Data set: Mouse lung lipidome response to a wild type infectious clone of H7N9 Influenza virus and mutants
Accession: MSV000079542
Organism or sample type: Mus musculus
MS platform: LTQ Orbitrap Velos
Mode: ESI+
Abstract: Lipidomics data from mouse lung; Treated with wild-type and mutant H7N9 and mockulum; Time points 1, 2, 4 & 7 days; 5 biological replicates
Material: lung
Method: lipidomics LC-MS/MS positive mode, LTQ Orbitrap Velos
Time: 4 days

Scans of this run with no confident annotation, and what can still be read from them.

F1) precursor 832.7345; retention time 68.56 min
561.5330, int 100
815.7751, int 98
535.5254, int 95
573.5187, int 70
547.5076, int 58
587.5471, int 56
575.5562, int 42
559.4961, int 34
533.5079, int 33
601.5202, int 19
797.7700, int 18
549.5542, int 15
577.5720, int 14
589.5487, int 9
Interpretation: Ion formula probably C52H98NO6+.

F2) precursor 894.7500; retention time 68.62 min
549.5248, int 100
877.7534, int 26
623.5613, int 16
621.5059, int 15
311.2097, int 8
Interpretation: Ion formula probably C57H100NO6+. This scan alone may not settle the call.
Peak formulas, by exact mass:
  m/z 621.5059 C38H69O6+

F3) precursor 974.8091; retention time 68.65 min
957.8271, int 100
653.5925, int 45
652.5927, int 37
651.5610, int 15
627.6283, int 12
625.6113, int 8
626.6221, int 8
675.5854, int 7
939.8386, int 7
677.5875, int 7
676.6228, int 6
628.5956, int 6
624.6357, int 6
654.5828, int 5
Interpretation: Ion formula probably C63H108NO6+.

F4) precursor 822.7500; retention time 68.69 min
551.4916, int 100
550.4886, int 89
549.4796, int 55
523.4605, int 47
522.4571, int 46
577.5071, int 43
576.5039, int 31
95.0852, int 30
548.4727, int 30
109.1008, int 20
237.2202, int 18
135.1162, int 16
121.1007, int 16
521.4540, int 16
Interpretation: Composition C51H100NO6+; not identified further. This scan alone may not settle the call.

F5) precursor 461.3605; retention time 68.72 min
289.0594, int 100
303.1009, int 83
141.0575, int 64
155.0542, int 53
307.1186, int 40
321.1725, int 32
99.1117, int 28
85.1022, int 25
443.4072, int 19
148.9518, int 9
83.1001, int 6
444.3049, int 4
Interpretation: Ion formula probably C29H49O4+. This scan alone may not settle the call. Much of the strong signal is not assigned to this ion.

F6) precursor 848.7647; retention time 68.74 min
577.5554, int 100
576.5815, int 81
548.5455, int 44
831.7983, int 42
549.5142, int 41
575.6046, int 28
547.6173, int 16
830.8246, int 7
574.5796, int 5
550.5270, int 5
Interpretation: Ion formula probably C53H102NO6+.
Peak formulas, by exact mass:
  m/z 547.6173 C39H79+
  m/z 577.5554 C38H73O3+

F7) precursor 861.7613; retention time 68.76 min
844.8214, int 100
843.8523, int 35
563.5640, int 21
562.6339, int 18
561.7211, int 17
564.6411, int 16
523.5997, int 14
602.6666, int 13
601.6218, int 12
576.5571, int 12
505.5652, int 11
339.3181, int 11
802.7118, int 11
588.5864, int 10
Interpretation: Ion formula probably C53H101N2O6+. This ion alone may not settle the call.

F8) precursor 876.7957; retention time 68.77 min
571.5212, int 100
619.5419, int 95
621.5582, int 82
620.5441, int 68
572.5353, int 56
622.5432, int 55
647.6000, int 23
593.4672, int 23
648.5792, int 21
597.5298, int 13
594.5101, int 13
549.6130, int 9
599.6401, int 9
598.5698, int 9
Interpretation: Ion formula probably C55H106NO6+.

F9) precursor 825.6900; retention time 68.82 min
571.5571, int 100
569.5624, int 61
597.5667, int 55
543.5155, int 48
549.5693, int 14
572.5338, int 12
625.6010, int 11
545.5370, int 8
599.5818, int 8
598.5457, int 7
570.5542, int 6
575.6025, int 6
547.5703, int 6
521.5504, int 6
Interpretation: Ion formula probably C51H94NaO6+. This scan alone may not settle the call.

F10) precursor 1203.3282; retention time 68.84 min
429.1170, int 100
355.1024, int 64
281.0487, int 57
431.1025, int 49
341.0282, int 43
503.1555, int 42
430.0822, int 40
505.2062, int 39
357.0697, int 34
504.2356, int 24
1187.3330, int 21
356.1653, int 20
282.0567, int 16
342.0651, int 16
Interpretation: Reads as siloxane background ion. This scan alone may not settle the call.

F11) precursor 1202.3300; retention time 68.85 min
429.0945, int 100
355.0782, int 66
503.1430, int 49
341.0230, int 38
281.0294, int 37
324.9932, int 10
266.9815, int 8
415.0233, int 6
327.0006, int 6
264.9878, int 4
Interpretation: Reads as siloxane background ion. This scan alone may not settle the call.

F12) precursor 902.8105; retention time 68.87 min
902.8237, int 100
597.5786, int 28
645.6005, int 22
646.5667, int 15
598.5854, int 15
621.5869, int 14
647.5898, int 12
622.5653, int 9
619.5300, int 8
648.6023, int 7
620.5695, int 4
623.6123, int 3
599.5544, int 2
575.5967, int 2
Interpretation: Ion formula probably C57H108NO6+.
Peak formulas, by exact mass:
  m/z 597.5786 C38H77O4+
  m/z 619.5300 C39H71O5+
  m/z 623.6123 C44H79O+
  m/z 645.6005 C39H81O6+
  m/z 902.8237 precursor

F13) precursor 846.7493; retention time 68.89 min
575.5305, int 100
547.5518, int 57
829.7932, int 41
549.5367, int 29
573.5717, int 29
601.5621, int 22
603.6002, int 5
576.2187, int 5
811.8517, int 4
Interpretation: Ion formula probably C53H100NO6+. This scan alone may not settle the call.

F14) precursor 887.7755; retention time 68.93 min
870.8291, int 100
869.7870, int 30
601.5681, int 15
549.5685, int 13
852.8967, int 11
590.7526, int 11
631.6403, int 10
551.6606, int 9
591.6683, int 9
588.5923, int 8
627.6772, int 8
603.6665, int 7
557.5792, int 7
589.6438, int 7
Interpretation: Composition C55H103N2O6+; not identified further. This ion alone may not settle the call. Much of the strong signal is not assigned to this ion.

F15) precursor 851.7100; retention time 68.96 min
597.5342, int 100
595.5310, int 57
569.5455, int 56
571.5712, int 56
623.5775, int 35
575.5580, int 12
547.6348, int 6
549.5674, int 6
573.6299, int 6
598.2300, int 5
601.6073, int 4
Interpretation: Composition C53H96NaO6+; not identified further. This scan alone may not settle the call.

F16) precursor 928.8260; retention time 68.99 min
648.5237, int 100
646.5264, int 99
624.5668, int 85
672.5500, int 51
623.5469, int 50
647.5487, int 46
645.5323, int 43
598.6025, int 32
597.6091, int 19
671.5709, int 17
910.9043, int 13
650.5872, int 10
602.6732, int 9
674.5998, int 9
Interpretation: Ion formula probably C59H110NO6+.

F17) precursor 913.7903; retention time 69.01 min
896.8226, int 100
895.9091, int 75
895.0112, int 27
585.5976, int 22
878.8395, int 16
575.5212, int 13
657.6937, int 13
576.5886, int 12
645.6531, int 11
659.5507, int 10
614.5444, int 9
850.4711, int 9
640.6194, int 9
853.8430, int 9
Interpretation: Ion formula probably C57H105N2O6+. This ion alone may not settle the call.

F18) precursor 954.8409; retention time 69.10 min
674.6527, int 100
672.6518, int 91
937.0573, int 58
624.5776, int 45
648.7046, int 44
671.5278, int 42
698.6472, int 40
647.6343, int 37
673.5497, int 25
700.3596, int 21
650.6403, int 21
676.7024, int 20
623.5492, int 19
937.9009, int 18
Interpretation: Ion formula probably C61H112NO6+. This scan alone may not settle the call.

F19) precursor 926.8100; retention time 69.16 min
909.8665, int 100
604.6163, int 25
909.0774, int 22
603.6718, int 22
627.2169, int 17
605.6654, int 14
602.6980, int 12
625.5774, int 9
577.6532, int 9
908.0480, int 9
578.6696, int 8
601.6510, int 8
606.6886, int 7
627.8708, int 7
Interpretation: Ion formula probably C59H108NO6+.

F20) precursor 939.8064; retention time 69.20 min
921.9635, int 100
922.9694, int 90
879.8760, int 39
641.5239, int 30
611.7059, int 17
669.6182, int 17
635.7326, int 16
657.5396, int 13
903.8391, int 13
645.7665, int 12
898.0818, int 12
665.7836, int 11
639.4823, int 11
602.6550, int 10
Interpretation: Ion formula probably C59H107N2O6+. This ion alone may not settle the call.

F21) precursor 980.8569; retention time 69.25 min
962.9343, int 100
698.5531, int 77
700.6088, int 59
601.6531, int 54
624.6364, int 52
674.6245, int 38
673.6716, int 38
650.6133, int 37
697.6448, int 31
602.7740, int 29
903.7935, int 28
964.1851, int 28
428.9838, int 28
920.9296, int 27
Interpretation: Ion formula probably C63H114NO6+.

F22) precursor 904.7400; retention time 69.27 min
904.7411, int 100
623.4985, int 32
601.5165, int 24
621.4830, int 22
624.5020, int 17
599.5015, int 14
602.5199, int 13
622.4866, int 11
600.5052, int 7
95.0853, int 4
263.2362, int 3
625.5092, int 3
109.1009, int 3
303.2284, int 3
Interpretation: Small ions: 109.1009 C8H13+, 95.0853 C7H11+.

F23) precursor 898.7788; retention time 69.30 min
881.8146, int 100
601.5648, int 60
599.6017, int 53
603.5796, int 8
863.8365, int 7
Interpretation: Composition C57H104NO6+; not identified further. This scan alone may not settle the call.

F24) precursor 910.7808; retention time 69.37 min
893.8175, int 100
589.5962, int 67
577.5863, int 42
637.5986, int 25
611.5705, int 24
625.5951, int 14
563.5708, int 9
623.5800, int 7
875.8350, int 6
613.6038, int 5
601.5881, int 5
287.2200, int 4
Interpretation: Ion formula probably C58H104NO6+. This scan alone may not settle the call.

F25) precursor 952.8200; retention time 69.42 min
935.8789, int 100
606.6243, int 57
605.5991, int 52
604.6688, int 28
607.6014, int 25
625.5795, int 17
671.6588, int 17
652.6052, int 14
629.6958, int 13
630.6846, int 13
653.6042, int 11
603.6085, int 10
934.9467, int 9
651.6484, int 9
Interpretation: Ion formula probably C61H108NO6+. The selected precursor is its M+2 isotope peak.

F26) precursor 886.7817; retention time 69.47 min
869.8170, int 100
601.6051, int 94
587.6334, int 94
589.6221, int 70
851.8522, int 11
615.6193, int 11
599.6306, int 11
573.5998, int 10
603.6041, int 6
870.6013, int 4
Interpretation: Ion formula probably C56H104NO6+. This scan alone may not settle the call.

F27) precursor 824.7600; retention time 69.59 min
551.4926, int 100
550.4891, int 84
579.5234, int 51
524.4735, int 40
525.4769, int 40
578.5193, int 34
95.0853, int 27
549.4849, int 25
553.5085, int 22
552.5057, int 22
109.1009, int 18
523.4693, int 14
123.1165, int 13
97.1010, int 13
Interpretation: Small ions: 123.1165 C9H15+, 109.1009 C8H13+, 97.1010 C7H13+, 95.0853 C7H11+.

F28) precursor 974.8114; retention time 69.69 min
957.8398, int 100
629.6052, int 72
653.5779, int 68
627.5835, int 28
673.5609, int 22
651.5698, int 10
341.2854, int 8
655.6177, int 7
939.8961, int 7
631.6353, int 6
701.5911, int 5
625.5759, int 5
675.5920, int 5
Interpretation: Ion formula probably C63H108NO6+.

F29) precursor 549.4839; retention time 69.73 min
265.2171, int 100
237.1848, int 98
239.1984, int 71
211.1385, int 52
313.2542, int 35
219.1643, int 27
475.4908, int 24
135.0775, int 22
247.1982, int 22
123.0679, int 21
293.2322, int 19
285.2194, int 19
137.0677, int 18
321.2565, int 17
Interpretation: Composition C35H65O4+; not identified further. This scan alone may not settle the call.
